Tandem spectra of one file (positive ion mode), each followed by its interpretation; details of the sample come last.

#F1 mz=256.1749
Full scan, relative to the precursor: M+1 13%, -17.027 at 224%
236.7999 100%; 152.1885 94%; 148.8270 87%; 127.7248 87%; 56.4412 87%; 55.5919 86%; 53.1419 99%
Ion formula C10H26NO6+; adduct and structure open. Another ion of the same compound would help confirm this. Much of the strong signal is not assigned to this ion. Retention 11.9 min. Collision energy 50.

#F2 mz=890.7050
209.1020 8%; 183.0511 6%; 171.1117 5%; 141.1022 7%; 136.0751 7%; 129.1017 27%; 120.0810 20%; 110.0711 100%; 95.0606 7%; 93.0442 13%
Fragments with one fitting formula: 141.1022 C7H13N2O+, 136.0751 C8H10NO+, 129.1017 C6H13N2O+, 120.0810 C8H10N+, 110.0711 C5H8N3+, 95.0606 C5H7N2+, 93.0442 C5H5N2+. Formula: undetermined. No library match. The spectrum may be mixed. Retention 11.9 min. Collision energy 50.

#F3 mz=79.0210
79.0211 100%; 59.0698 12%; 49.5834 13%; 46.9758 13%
Ion formula C2H7OS+; adduct and structure open. A better scan would help confirm this. Retention 11.9 min. Collision energy 50.

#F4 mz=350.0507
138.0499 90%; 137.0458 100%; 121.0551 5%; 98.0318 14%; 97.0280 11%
Fragments with one fitting formula: 137.0458 C5H5N4O+, 97.0280 C5H5O2+. Formula: undetermined. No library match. The spectrum may be mixed. Retention 11.9 min. Collision energy 50.

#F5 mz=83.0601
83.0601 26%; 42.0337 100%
Ion formula C4H7N2+; adduct and structure open. A better scan would help confirm this. Retention 11.9 min. Collision energy 50.
Fragment ions: 83.0601 C4H7N2+ (precursor); 42.0337 C2H4N+ loss of C2H3N

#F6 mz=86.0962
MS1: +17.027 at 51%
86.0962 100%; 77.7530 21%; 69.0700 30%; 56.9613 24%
Ion formula C5H12N+; adduct and structure open. A better scan would help confirm this. Retention 11.9 min. Collision energy 50.

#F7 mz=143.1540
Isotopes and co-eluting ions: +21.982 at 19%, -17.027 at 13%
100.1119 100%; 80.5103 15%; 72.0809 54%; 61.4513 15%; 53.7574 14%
Ion formula C8H19N2+; adduct and structure open. Retention 11.9 min. Collision energy 50.
Fragment ions: 100.1119 C6H14N+ loss of C2H5N; 72.0809 C4H10N+ loss of C4H9N

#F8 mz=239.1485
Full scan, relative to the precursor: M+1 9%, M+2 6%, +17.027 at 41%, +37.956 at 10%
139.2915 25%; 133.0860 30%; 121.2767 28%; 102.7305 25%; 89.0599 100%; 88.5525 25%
Ion formula C10H23O6+; adduct and structure open. A better scan would help confirm this. Retention 11.9 min. Collision energy 50.
Ranked candidates for C10H22O6 [M+H]+: pentaethylene glycol, OCCOCCOCCOCCOCCO 0.43; none of these 0.57
Fragment ions: 133.0860 C6H13O3+; 89.0599 C4H9O2+

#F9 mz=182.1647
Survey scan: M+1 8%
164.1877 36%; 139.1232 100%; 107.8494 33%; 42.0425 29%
C10H20N3+; most likely C10H19N3 as [M+H]+. No structure assigned. A better scan would help confirm this. Retention 11.9 min. Collision energy 50.
Fragment ions: 139.1232 C8H15N2+ loss of C2H5N

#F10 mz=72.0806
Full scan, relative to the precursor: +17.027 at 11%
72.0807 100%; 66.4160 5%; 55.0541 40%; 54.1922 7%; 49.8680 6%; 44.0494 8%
C4H10N+; most likely C4H9N as [M+H]+. No structure assigned. Retention 11.9 min. Collision energy 50.
Ranked candidates: Pyrrolidine, C1CCNC1 as [M+H]+ 0.22; 1-aminobutan-2-ol, CCC(O)CN as [M+H-H2O]+ 0.03; none of these 0.75
Fragment ions: 72.0807 C4H10N+ (precursor); 55.0541 C4H7+ loss of NH3; 44.0494 C2H6N+ loss of C2H4

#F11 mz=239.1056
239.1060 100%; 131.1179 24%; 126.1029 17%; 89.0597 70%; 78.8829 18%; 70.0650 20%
Tentatively 4-(2-Hydroxyethyl)-1-piperazineethanesulfonic acid, O=S(=O)(O)CCN1CCN(CCO)CC1 or a related isomer (C8H18N2O4S, [M+H]+). The spectrum may be mixed. Retention 11.9 min. Collision energy 50.
Ranked candidates for C8H18N2O4S [M+H]+: 4-(2-Hydroxyethyl)-1-piperazineethanesulfonic acid, O=S(=O)(O)CCN1CCN(CCO)CC1 0.49; none of these 0.51
Fragment ions: 239.1060 C8H19N2O4S+ (precursor); 131.1179 C6H15N2O+; 89.0597 C4H9O2+; 70.0650 C4H8N+

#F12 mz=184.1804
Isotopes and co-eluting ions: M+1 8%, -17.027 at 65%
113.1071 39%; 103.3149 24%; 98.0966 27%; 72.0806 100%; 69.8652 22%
C10H22N3+; most likely C10H21N3 as [M+H]+. No structure assigned. Retention 11.9 min. Collision energy 50.
Ranked candidates for C10H21N3 [M+H]+: N'-(3,4,5,6-tetrahydro-2H-azepin-7-yl)butane-1,4-diamine, NCCCCNC1=NCCCCC1 0.18; none of these 0.82
Fragment ions: 113.1071 C6H13N2+ loss of C4H9N; 98.0966 C6H12N+ loss of C4H10N2; 72.0806 C4H10N+

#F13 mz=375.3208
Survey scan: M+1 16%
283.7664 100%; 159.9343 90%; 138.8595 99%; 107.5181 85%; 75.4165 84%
Best ion formula, uncertain: C20H43N2O4+. A better scan would help confirm this. Much of the strong signal is not assigned to this ion. Retention 11.9 min. Collision energy 50.

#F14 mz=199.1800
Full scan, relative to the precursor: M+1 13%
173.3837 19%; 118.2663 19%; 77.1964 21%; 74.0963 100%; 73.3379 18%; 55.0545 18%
Ion formula C11H23N2O+; adduct and structure open. A better scan would help confirm this. Retention 11.9 min. Collision energy 50.
Ranked candidates for C11H22N2O [M+H]+: 3-cyclohexyl-1,1-diethylurea, CCN(CC)C(=O)NC1CCCCC1 0.26; 2-[[(E)-but-2-enyl]amino]-N,N-diethylpropanamide, CC=CCNC(C)C(=O)N(CC)CC 0.03; none of these 0.71
Fragment ions: 74.0963 C4H12N+; 55.0545 C4H7+

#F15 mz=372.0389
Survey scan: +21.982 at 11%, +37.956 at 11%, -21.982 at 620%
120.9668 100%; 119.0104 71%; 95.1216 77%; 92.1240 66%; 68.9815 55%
Ion formula C10H13N4NaO8P+; adduct and structure open. What was isolated is the M+1 isotope of that ion. Retention 11.9 min. Collision energy 50.

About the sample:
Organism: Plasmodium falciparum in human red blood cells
MS platform: Thermo Orbitrap Exploris 240
This injection: strain: PfD7-GFP; time: 12 h; material: red blood cells; health: infected; dose: 41 µM; chromatography: HILIC; Atlantis Premier BEH Z-HILIC (100 x 2.1mm, 1.7um)
Project: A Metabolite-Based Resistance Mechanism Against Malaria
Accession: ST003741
